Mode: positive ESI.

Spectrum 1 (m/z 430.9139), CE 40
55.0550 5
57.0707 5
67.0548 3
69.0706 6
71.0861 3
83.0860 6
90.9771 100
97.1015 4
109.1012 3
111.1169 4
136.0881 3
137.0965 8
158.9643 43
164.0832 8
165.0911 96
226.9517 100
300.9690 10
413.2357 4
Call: Likely salt cluster ion: C6O6F9Na4+. The spectrum may be mixed. Elutes at 481 s.

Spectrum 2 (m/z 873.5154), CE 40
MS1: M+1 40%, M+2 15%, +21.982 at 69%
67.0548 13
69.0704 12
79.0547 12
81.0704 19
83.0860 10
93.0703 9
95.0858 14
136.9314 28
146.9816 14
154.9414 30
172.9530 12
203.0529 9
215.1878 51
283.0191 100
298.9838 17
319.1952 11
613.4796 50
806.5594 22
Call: By mass alone: 95.0858 C7H11+, 93.0703 C7H9+, 83.0860 C6H11+, 81.0704 C6H9+, 79.0547 C6H7+, 69.0704 C5H9+, 67.0548 C5H7+. Formula: undetermined. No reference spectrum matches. Elutes at 481 s.

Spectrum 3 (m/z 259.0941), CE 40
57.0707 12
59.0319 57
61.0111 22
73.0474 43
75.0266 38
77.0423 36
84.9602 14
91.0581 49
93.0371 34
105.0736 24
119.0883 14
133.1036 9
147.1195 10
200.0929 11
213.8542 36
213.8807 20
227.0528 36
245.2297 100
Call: By mass alone: 57.0707 C4H9+. Formula: undetermined. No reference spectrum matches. The spectrum may be mixed. Elutes at 482 s.

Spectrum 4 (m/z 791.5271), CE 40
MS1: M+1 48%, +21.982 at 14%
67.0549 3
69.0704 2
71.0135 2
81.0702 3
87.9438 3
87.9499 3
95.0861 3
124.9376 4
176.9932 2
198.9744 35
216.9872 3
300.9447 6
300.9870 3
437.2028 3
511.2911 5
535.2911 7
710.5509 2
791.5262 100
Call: By mass alone: 95.0861 C7H11+, 81.0702 C6H9+, 71.0135 C3H3O2+, 69.0704 C5H9+, 67.0549 C5H7+. Formula: undetermined. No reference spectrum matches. Elutes at 482 s.

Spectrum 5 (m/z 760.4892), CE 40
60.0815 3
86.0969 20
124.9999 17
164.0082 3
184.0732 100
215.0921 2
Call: Tentative composition C41H72NNaO8P+. Likely class: Glycerophospholipids. A better scan would help confirm this. The spectrum may be mixed. Elutes at 482 s.
Annotated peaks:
  86.0969 C5H12N+

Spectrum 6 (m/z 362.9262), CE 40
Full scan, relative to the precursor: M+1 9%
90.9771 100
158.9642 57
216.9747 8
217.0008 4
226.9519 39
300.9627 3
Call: Reads as inorganic or metal-containing ion. Elutes at 482 s.

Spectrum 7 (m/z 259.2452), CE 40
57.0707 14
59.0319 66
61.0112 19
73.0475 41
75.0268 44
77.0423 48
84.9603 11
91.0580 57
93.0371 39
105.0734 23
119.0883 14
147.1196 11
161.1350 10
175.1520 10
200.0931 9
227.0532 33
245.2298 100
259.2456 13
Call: Formula: undetermined. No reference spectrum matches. The spectrum may be mixed. Elutes at 482 s.

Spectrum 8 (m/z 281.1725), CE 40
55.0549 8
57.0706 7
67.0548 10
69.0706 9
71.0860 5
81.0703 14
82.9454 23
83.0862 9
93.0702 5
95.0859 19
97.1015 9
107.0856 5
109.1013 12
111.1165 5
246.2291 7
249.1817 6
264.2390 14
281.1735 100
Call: Tentative composition C14H26NaO4+. A better scan would help confirm this. The spectrum may be mixed. Elutes at 482 s.
Possible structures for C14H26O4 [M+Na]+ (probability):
  Tetradecanedioic acid, O=C(O)CCCCCCCCCCCCC(=O)O (0.12)
  other (0.88)
Annotated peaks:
  55.0549 C4H7+
  57.0706 C4H9+
  67.0548 C5H7+
  69.0706 C5H9+
  71.0860 C5H11+
  81.0703 C6H9+
  83.0862 C6H11+
  93.0702 C7H9+
  95.0859 C7H11+
  97.1015 C7H13+
  107.0856 C8H11+
  109.1013 C8H13+
  111.1165 C8H15+
  281.1735 precursor

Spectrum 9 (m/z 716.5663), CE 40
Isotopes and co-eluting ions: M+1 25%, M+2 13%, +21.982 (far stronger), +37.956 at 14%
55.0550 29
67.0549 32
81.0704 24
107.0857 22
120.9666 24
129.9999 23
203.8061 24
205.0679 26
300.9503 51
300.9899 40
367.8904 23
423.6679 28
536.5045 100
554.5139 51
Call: Tentatively the lipid HexCer 34:1;O3 (C40H77NO9, [M+H]+). Elutes at 482 s.
Annotated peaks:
  55.0550 C4H7+
  67.0549 C5H7+
  81.0704 C6H9+
  107.0857 C8H11+
  536.5045 C34H66NO3+
  554.5139 C34H68NO4+

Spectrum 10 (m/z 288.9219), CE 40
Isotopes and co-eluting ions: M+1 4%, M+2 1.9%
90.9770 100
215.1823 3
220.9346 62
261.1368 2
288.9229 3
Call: Reads as inorganic or metal-containing ion. Elutes at 483 s.

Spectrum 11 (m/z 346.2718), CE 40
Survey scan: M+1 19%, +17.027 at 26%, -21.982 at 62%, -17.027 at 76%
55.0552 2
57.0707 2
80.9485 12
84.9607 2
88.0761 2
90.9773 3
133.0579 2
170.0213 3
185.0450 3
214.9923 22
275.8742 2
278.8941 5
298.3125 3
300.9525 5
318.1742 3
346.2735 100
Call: The ion is C20H37NNaO2+. Another ion of the same compound would help confirm this. Elutes at 483 s.

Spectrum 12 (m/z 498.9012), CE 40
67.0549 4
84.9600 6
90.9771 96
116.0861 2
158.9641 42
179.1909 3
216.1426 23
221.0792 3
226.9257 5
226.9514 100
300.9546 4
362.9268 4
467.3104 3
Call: Likely salt cluster ion: C7H3O10F6Na6+. The spectrum may be mixed. Elutes at 483 s.

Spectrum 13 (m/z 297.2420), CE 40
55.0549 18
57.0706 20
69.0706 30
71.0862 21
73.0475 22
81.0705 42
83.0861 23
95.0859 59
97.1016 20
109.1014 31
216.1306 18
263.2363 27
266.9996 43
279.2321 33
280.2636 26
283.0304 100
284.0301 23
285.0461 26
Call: The ion is C18H33O3+. The spectrum may be mixed. Elutes at 483 s.
Annotated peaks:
  55.0549 C4H7+
  57.0706 C4H9+
  69.0706 C5H9+
  71.0862 C5H11+
  81.0705 C6H9+
  83.0861 C6H11+
  95.0859 C7H11+
  97.1016 C7H13+
  109.1014 C8H13+
  279.2321 C18H31O2+ (H2O lost)

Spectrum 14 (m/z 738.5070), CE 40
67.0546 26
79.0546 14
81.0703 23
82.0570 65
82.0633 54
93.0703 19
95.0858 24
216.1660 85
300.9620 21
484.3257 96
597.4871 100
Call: The ion is C41H73NO8P+. The spectrum may be mixed. Elutes at 483 s.

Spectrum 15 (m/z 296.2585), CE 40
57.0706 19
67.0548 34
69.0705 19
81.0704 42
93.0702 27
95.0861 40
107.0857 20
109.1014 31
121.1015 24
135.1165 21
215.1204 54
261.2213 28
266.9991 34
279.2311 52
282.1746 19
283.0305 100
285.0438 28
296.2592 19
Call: Tentative composition C18H34NO2+. A better scan would help confirm this. The spectrum may be mixed. Elutes at 483 s.
Annotated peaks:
  57.0706 C4H9+
  67.0548 C5H7+
  69.0705 C5H9+
  81.0704 C6H9+
  93.0702 C7H9+
  95.0861 C7H11+
  107.0857 C8H11+
  109.1014 C8H13+
  121.1015 C9H13+
  135.1165 C10H15+
  261.2213 C18H29O+ (H2O + NH3 lost)
  296.2592 precursor

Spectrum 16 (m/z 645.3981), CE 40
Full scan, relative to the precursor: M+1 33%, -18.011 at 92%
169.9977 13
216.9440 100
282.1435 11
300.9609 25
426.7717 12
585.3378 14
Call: Tentative composition C35H58NaO9+. A better scan would help confirm this. Elutes at 483 s.

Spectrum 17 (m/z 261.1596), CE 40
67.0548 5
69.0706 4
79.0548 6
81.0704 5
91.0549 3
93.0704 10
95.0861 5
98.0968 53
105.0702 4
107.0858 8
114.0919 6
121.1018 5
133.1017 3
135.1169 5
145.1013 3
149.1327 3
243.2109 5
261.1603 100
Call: Ion C15H21N2O2+, likely [M+H]+ of C15H20N2O2; structure open. The spectrum may be mixed. Elutes at 483 s.
Annotated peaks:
  67.0548 C5H7+
  69.0706 C5H9+
  79.0548 C6H7+
  81.0704 C6H9+
  91.0549 C7H7+
  93.0704 C7H9+
  95.0861 C7H11+
  98.0968 C6H12N+
  105.0702 C8H9+
  107.0858 C8H11+
  114.0919 C6H12NO+
  121.1018 C9H13+
  133.1017 C10H13+
  135.1169 C10H15+
  145.1013 C11H13+
  149.1327 C11H17+
  261.1603 precursor

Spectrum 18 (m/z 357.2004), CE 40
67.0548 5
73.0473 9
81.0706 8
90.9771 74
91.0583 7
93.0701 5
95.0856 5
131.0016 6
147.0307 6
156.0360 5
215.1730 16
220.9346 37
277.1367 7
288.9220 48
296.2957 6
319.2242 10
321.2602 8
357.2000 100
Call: By mass alone: 95.0856 C7H11+, 93.0701 C7H9+, 81.0706 C6H9+, 67.0548 C5H7+. Formula: undetermined. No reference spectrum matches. The spectrum may be mixed. Elutes at 483 s.

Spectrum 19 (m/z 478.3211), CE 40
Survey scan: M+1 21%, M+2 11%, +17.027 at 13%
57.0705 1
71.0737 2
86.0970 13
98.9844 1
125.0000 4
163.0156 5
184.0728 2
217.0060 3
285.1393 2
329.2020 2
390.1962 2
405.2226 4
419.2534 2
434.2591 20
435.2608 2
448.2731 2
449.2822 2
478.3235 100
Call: [M+H]+ of C33H39N3; best candidate, uncertain: CCN=C1C=CC(=C(c2ccc(N(CC)CC)cc2)c2ccc(N(CC)CC)cc2)c2ccccc21. Elutes at 484 s.
Possible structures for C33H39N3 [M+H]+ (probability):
  CCN=C1C=CC(=C(c2ccc(N(CC)CC)cc2)c2ccc(N(CC)CC)cc2)c2ccccc21 (0.69)
  other (0.31)
Annotated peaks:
  57.0705 C4H9+
  86.0970 C5H12N+
  285.1393 C20H17N2+
  329.2020 C23H25N2+
  434.2591 C30H32N3+ (C3H8 lost)
  449.2822 C31H35N3+•
  478.3235 precursor

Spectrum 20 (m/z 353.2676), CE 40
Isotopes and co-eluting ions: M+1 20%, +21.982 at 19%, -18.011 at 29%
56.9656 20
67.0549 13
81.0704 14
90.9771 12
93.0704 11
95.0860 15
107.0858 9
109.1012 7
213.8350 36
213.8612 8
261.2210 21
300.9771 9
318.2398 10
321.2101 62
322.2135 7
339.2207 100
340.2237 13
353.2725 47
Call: Tentative composition C21H37O4+. Much of the strong signal is not assigned to this ion. Elutes at 484 s.

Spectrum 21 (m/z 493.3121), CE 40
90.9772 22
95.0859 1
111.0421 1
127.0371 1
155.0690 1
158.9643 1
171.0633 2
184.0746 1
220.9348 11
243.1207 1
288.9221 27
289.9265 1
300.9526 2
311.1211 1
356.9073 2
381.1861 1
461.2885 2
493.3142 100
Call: Tentative composition C26H46NaO7+. The spectrum may be mixed. Elutes at 484 s.

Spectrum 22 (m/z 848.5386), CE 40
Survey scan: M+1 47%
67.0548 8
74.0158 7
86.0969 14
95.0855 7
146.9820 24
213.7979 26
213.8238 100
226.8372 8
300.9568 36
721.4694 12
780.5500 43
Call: By mass alone: 95.0855 C7H11+, 86.0969 C5H12N+, 67.0548 C5H7+. Formula: undetermined. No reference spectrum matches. Elutes at 485 s.

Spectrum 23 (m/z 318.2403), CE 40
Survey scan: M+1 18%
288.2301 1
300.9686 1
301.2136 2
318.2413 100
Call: Tentative composition C18H33NNaO2+. Elutes at 485 s.
Annotated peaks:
  288.2301 C17H31NNaO+ (CH2O lost)
  301.2136 C18H30NaO2+ (NH3 lost)
  318.2413 precursor

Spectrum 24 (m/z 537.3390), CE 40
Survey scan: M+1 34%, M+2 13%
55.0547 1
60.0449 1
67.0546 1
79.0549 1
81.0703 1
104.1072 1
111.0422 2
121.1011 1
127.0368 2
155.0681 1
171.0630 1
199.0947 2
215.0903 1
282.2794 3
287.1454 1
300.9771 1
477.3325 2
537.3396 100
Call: By mass alone: 121.1011 C9H13+, 104.1072 C5H14NO+, 81.0703 C6H9+, 79.0549 C6H7+, 67.0546 C5H7+, 60.0449 C2H6NO+, 55.0547 C4H7+. Possible markers: 104.1072 (choline). Formula: undetermined. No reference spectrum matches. Elutes at 485 s.

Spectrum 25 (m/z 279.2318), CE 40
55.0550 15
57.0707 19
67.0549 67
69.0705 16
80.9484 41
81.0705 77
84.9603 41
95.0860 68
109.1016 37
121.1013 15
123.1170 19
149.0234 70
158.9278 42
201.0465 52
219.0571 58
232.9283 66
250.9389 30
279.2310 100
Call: By mass alone: 123.1170 C9H15+, 121.1013 C9H13+, 109.1016 C8H13+, 95.0860 C7H11+, 81.0705 C6H9+, 69.0705 C5H9+, 67.0549 C5H7+, 55.0550 C4H7+. Formula: undetermined. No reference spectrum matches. The spectrum may be mixed. Elutes at 486 s.

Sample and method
Organism: Triticum aestivum
MS platform: Thermo Q Exactive HF-X Orbitrap
Material: grain
Method: positive polarity, C18
Extract: 80% methanol
Strain: Zhoumai 22
Sample metadata: cultivar: ZM22; chromatography: Reversed phase; Thermo Hypersil GOLD C18 (100 x 2.1mm, 1.9um)
Study: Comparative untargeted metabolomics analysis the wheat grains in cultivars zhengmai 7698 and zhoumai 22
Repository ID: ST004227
